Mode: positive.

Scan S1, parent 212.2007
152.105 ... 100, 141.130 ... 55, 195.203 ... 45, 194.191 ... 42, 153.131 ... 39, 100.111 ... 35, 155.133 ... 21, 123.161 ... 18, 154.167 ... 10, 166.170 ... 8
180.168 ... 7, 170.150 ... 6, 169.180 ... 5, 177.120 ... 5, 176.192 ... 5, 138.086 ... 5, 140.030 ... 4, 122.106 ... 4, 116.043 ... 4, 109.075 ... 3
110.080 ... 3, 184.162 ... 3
Tentative composition C13H26NO+. Much of the strong signal is not assigned to this ion. It comes off at 89.6 min.

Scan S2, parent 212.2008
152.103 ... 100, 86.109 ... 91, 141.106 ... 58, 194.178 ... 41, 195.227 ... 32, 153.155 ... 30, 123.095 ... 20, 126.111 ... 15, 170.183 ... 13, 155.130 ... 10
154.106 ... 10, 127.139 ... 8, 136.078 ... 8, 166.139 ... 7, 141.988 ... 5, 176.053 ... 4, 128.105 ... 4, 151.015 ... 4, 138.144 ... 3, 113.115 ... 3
Tentative composition C13H26NO+. Much of the strong signal is not assigned to this ion. It comes off at 88.5 min.

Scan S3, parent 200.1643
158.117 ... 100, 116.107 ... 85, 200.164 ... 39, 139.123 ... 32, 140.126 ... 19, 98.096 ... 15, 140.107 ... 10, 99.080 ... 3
Ion C11H22NO2+, likely [M+H]+ of C11H21NO2; structure open. It comes off at 89.6 min.
Peak assignments: 98.096 C6H12N+; 116.107 C6H14NO+ (loss of C5H8O); 140.107 C8H14NO+ (loss of C3H8O); 158.117 C8H16NO2+ (loss of C3H6); 200.164 C11H22NO2+ (precursor)

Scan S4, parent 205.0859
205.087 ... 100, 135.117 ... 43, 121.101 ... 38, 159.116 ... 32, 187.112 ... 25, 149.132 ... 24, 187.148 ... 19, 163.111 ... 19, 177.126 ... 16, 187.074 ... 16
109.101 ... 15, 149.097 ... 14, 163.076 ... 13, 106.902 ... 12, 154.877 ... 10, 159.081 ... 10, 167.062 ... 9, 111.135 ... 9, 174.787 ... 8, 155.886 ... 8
Ion formula C12H13O3+; adduct and structure open. This scan alone may not settle the call. It comes off at 88.6 min.

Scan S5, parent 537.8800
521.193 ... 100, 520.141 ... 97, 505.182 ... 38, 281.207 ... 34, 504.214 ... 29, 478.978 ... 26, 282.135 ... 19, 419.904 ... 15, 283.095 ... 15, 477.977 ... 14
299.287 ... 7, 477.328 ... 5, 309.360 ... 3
Reads as inorganic or metal-containing ion. This scan alone may not settle the call. It comes off at 89.3 min.

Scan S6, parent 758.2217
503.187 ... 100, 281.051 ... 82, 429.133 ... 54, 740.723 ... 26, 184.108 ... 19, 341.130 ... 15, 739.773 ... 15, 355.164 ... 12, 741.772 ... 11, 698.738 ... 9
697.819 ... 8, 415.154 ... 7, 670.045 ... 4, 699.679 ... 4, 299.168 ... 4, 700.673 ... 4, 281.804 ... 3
Reads as siloxane background ion. This scan alone may not settle the call. It comes off at 89.0 min.

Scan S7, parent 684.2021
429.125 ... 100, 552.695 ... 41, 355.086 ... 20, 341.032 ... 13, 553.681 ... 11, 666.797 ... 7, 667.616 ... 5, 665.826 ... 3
Reads as siloxane background ion. This scan alone may not settle the call. It comes off at 89.4 min.

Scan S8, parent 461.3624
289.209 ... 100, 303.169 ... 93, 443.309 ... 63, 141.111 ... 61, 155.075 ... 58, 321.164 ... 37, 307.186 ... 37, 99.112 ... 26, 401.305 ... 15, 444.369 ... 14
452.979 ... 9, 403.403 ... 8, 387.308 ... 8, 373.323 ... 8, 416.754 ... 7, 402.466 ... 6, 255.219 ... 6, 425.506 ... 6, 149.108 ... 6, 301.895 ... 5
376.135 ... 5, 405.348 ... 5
Tentative composition C29H49O4+. This scan alone may not settle the call. Much of the strong signal is not assigned to this ion. It comes off at 89.1 min.

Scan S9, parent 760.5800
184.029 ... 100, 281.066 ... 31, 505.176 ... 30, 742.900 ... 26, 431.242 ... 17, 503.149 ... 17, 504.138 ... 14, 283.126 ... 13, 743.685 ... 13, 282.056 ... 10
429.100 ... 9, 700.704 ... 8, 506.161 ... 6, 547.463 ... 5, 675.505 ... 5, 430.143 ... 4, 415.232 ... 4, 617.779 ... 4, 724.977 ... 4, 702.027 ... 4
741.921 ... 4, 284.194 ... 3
Tentative composition C42H83NO8P+. This scan alone may not settle the call. It comes off at 89.8 min.

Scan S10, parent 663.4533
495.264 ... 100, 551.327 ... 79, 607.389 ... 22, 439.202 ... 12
Likely Tris(2,4-di-tert-butylphenyl)phosphate, CC(C)(C)c1ccc(OP(=O)(Oc2ccc(C(C)(C)C)cc2C(C)(C)C)Oc2ccc(C(C)(C)C)cc2C(C)(C)C)c(C(C)(C)C)c1 or a close isomer (C42H63O4P, [M+H]+). Class: Organic phosphoric acids and derivatives. It comes off at 89.1 min.
Structure candidates for C42H63O4P [M+H]+, most likely first: Tris(2,4-di-tert-butylphenyl)phosphate, CC(C)(C)c1ccc(OP(=O)(Oc2ccc(C(C)(C)C)cc2C(C)(C)C)Oc2ccc(C(C)(C)C)cc2C(C)(C)C)c(C(C)(C)C)c1, p=0.49; tris(3,5-ditert-butylphenyl) phosphate, CC(C)(C)c1cc(OP(=O)(Oc2cc(C(C)(C)C)cc(C(C)(C)C)c2)Oc2cc(C(C)(C)C)cc(C(C)(C)C)c2)cc(C(C)(C)C)c1, p=0.04; other, p=0.47
Peak assignments: 439.202 C26H32O4P+; 495.264 C30H40O4P+; 551.327 C34H48O4P+; 607.389 C38H56O4P+ (loss of C4H8)

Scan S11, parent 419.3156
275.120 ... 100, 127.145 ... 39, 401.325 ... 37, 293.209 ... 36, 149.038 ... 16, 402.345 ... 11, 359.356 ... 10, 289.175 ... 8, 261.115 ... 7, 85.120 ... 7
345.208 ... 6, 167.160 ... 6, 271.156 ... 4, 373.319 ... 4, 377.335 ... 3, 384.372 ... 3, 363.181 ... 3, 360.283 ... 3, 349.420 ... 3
Tentative composition C26H43O4+. Much of the strong signal is not assigned to this ion. It comes off at 88.8 min.

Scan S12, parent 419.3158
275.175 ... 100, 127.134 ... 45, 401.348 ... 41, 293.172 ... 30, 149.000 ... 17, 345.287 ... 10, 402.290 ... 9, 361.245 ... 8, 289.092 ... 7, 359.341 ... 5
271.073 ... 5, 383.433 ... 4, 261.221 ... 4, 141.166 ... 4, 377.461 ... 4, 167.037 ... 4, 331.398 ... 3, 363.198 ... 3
Tentative composition C26H43O4+. This scan alone may not settle the call. Much of the strong signal is not assigned to this ion. It comes off at 89.9 min.

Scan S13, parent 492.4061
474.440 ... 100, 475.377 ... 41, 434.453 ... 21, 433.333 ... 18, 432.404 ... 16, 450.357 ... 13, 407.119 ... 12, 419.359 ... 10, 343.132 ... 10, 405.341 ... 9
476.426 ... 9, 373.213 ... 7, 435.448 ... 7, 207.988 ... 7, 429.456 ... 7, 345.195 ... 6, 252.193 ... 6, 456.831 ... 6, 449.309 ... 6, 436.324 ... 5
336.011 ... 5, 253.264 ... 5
Mass differences fit NH3 to 475.377, C3H6 to 450.357, C3H9N to 433.333. It comes off at 88.7 min.

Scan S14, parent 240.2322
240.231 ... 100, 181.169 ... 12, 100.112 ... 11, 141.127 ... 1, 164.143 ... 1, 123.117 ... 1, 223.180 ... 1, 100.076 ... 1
Tentative composition C15H30NO+. It comes off at 88.7 min.

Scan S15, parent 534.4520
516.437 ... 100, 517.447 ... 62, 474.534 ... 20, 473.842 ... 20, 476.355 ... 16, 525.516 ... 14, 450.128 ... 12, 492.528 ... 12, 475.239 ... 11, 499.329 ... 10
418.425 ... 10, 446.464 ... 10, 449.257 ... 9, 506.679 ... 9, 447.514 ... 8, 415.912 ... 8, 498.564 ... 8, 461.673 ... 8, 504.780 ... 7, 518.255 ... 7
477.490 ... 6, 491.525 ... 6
Ion formula C33H60NO4+; adduct and structure open. It comes off at 88.8 min.

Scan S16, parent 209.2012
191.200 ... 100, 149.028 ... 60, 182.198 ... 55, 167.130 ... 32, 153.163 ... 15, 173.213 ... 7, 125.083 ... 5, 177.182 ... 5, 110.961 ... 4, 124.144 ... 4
Ion formula C13H25N2+; adduct and structure open. This scan alone may not settle the call. Much of the strong signal is not assigned to this ion. It comes off at 88.6 min.

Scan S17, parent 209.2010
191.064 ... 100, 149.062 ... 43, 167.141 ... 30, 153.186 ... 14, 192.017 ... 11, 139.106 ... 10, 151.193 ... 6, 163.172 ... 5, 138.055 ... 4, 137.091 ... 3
Ion formula C13H25N2+; adduct and structure open. This scan alone may not settle the call. Much of the strong signal is not assigned to this ion. It comes off at 89.8 min.

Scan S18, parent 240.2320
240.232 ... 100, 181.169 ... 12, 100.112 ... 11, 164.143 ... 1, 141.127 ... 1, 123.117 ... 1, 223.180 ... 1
Tentative composition C15H30NO+. It comes off at 89.8 min.

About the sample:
Organism: Homo sapiens
MS platform: LTQ Orbitrap Velos
Material: primary lung fibroblasts
Treatment: icMERS-CoV infection
Time: 0 h
Method: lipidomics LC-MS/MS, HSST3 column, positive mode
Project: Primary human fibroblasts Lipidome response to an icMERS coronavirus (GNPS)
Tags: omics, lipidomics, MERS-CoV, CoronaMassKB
